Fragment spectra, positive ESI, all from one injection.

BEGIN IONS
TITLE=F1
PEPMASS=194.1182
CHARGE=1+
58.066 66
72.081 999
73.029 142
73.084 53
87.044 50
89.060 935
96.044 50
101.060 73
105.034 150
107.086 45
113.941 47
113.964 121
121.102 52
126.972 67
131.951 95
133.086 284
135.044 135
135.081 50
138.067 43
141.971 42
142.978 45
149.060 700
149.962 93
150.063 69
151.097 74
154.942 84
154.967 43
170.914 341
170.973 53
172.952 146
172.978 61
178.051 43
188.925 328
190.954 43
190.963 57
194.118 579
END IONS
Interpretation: Likely formula C11H15NO2 ([M+H]+, ion C11H16NO2+). Class: Benzene and substituted derivatives. Estimated probability 0.89. RT 106 s.
Assigned peaks: 58.066: C3H8N+; 72.081: C4H10N+; 73.029: C3H5O2+; 87.044: C4H7O2+; 96.044: C5H6NO+; 101.060: C5H9O2+; 105.034: C7H5O+; 107.086: C8H11+; 121.102: C9H13+; 135.044: C8H7O2+; 135.081: C9H11O+; 149.060: C9H9O2+; 194.118: C11H16NO2+ precursor
Chance of each structure for C11H15NO2 [M+H]+: 2-(Dimethylamino)ethyl benzoate, CN(C)CCOC(=O)c1ccccc1: 0.40; something else: 0.60

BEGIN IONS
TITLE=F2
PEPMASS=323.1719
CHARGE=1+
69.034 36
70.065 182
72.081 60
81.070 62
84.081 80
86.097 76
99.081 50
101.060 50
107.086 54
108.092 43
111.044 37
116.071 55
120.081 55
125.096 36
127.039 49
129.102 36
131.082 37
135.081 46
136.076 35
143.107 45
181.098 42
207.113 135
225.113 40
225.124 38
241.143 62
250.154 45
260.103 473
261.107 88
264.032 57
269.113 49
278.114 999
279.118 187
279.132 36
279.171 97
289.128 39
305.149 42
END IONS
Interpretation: Best ion formula, uncertain: C15H23N4O4+. A better scan would help confirm this. Estimated probability 0.74. RT 106 s.
Assigned peaks: 70.065: C4H8N+; 72.081: C4H10N+; 81.070: C6H9+; 84.081: C5H10N+; 86.097: C5H12N+; 99.081: C6H11O+; 101.060: C5H9O2+; 107.086: C8H11+; 116.071: C5H10NO2+; 120.081: C8H10N+; 127.039: C6H7O3+; 135.081: C9H11O+; 143.107: C8H15O2+; 181.098: C9H13N2O2+; 207.113: C11H15N2O2+; 241.143: C13H21O4+; 260.103: C13H14N3O3+; 278.114: C13H16N3O4+

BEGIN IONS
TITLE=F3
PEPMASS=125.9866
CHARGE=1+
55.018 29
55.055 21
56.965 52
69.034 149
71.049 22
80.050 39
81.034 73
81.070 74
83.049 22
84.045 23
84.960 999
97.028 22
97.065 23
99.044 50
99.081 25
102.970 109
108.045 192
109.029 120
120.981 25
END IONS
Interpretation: Probably not a sample metabolite as such: calcium adduct ion, CaC3H4NO2+. Estimated probability 0.65. RT 107 s.

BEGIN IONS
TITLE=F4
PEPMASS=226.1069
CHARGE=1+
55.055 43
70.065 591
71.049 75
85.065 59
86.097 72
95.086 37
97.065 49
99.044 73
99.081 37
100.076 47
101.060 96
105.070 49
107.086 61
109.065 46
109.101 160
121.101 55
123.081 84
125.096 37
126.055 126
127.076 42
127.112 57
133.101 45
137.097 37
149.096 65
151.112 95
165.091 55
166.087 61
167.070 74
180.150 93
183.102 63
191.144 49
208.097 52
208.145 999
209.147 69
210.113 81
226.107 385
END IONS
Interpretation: Ion formula C11H16NO4+; adduct and structure open. A better scan would help confirm this. RT 107 s.

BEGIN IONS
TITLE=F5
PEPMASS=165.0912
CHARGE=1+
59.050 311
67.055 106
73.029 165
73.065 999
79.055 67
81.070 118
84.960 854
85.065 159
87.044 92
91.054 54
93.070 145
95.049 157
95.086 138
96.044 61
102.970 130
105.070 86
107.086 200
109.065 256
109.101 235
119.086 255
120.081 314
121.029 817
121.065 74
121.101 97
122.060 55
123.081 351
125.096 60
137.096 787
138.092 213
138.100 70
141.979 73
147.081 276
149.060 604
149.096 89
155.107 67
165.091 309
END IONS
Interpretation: Neutral losses: H2O to 147.081, CO to 137.096, C2H2O to 123.081, CH2O2 to 119.086. By mass alone: 149.096 C10H13O+, 137.096 C9H13O+, 125.096 C8H13O+, 123.081 C8H11O+, 122.060 C7H8NO+, 121.101 C9H13+, 121.065 C8H9O+, 120.081 C8H10N+, 119.086 C9H11+, 109.101 C8H13+, 109.065 C7H9O+, 107.086 C8H11+, 105.070 C8H9+, 96.044 C5H6NO+, 95.086 C7H11+, 95.049 C6H7O+, 93.070 C7H9+, 91.054 C7H7+, 87.044 C4H7O2+, 85.065 C5H9O+, 81.070 C6H9+, 79.055 C6H7+, 73.065 C4H9O+, 73.029 C3H5O2+, 67.055 C5H7+, 59.050 C3H7O+. Possible markers: 120.081 (phenylalanine immonium). No confident formula. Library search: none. RT 108 s.

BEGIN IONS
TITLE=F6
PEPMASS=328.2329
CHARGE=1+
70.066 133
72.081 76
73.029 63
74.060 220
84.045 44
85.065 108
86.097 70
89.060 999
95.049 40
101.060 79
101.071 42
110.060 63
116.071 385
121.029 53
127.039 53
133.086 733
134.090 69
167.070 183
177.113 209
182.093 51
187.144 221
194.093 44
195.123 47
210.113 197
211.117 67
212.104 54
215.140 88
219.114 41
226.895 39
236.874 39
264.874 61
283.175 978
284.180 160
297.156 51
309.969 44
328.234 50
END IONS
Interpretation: Best ion formula, uncertain: C14H34NO7+. Estimated probability 0.70. RT 109 s.
Assigned peaks: 73.029: C3H5O2+; 85.065: C5H9O+; 89.060: C4H9O2+; 95.049: C6H7O+; 101.060: C5H9O2+; 121.029: C7H5O2+; 127.039: C6H7O3+; 133.086: C6H13O3+; 167.070: C9H11O3+; 177.113: C8H17O4+; 195.123: C8H19O5+; 283.175: C12H27O7+; 328.234: C14H34NO7+ precursor

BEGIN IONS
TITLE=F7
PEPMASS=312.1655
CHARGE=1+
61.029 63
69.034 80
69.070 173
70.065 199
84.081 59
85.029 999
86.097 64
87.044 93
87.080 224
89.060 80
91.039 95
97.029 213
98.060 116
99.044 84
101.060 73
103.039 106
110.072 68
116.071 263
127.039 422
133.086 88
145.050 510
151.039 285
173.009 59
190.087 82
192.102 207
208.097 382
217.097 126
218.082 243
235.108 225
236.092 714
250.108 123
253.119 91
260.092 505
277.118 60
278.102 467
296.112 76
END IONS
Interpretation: By mass alone: 133.086 C6H13O3+, 116.071 C5H10NO2+, 110.072 C5H8N3+, 103.039 C4H7O3+, 101.060 C5H9O2+, 99.044 C5H7O2+, 98.060 C5H8NO+, 97.029 C5H5O2+, 91.039 C3H7O3+, 89.060 C4H9O2+, 87.080 C5H11O+, 87.044 C4H7O2+, 86.097 C5H12N+, 85.029 C4H5O2+, 84.081 C5H10N+, 70.065 C4H8N+, 69.070 C5H9+, 69.034 C4H5O+, 61.029 C2H5O2+. Possible markers: 70.065 (proline immonium). No confident formula. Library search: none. RT 109 s.

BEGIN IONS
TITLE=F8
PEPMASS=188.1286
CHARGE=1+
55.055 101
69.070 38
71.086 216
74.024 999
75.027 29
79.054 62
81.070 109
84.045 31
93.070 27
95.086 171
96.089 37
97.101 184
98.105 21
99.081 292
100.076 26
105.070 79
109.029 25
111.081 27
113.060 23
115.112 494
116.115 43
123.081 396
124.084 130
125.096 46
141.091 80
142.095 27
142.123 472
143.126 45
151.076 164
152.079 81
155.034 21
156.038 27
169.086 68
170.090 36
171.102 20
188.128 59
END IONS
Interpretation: [M+H]+ of C9H17NO3; best candidate, uncertain: 2-amino-4-oxononanoic acid, CCCCCC(=O)CC(N)C(=O)O. Class: Carboxylic acids and derivatives. Estimated probability 0.69. RT 109 s.
Assigned peaks: 55.055: C4H7+; 71.086: C5H11+; 74.024: C2H4NO2+; 79.054: C6H7+; 81.070: C6H9+; 95.086: C7H11+; 97.101: C7H13+; 99.081: C6H11O+; 105.070: C8H9+; 115.112: C7H15O+; 123.081: C8H11O+; 125.096: C8H13O+; 141.091: C8H13O2+; 142.123: C8H16NO+; 188.128: C9H18NO3+ precursor
Chance of each structure for C9H17NO3 [M+H]+: 2-amino-4-oxononanoic acid, CCCCCC(=O)CC(N)C(=O)O: 0.69; something else: 0.31

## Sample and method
Organism: Homo sapiens
Instrument: Q Exactive
Study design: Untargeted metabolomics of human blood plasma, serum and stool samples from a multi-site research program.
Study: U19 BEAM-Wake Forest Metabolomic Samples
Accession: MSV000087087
